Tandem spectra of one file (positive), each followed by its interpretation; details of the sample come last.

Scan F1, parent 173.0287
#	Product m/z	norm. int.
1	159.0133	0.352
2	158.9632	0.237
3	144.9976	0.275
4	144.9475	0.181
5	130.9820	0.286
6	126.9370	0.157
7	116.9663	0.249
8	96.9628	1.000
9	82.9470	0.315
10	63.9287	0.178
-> Likely inorganic or metal-containing ion. The spectrum may be mixed. tR 5.3 min. Collision energy 60.

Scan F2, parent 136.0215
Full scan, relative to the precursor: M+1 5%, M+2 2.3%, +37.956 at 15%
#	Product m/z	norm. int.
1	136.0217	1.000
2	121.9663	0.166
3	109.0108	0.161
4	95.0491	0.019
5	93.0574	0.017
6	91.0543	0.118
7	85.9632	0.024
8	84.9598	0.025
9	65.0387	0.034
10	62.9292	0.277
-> Ion formula probably C7H6NS+. tR 5.3 min. Collision energy 60.

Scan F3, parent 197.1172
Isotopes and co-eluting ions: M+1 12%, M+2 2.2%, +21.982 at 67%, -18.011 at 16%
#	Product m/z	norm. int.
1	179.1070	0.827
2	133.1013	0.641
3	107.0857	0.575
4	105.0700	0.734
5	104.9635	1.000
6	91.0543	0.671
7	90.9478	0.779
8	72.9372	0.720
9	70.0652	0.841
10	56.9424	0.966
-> Precursor loses H2O to 179.1070, CH2O2 + H2O to 133.1013. By mass alone: 133.1013 C10H13+, 107.0857 C8H11+, 105.0700 C8H9+, 91.0543 C7H7+. Commonly read as 91.0543 (benzyl or tropylium), though other structures fit. No confident formula. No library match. tR 5.3 min. Collision energy 60.

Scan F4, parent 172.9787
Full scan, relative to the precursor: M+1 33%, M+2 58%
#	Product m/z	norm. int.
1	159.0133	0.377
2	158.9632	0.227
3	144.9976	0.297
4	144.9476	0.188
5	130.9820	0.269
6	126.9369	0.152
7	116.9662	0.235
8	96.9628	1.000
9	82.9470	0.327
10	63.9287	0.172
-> Likely inorganic or metal-containing ion. tR 5.3 min. Collision energy 60.

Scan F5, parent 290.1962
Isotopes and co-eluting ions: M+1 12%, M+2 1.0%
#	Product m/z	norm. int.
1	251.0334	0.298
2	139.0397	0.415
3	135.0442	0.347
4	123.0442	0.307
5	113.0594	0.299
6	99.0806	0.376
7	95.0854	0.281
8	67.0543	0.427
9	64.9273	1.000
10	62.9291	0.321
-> Ion formula probably C14H28NO5+. The call may need more than this one scan. Some main peaks are unassigned, so the spectrum may be mixed. tR 5.3 min. Collision energy 60.

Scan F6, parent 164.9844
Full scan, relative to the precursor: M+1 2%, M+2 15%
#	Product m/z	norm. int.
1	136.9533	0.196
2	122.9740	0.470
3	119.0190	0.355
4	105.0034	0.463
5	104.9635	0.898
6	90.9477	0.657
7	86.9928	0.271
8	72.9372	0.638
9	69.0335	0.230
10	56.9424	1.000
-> Likely inorganic or metal-containing ion. tR 5.4 min. Collision energy 60.

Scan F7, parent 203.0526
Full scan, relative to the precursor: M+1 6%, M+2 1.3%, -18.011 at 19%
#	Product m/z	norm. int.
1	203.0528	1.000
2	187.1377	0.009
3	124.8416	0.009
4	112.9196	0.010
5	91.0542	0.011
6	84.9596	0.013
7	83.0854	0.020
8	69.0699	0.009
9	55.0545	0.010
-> Composition C6H12NaO6+; not identified further. A better scan would help confirm this. tR 5.4 min. Collision energy 60.

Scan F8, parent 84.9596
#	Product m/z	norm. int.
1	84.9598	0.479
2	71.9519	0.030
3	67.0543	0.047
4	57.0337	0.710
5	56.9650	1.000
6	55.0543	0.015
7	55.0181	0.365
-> Likely inorganic or metal-containing ion. The spectrum may be mixed. tR 5.3 min. Collision energy 60.

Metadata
Source: Cormus domestica
Mass spectrometer: Thermo Q Exactive Orbitrap
Study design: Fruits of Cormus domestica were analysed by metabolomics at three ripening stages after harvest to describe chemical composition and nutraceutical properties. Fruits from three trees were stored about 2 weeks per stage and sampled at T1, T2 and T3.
Sample: extract: ethanol:water 4:1; time: T1 (harvest ripening stage 1); method: positive mode, data-dependent top5 MS2; material: fruit; chromatography: Reversed phase; ACQUITY UPLC BEH C18 (100 x 2.1mm,1.7um)
Title: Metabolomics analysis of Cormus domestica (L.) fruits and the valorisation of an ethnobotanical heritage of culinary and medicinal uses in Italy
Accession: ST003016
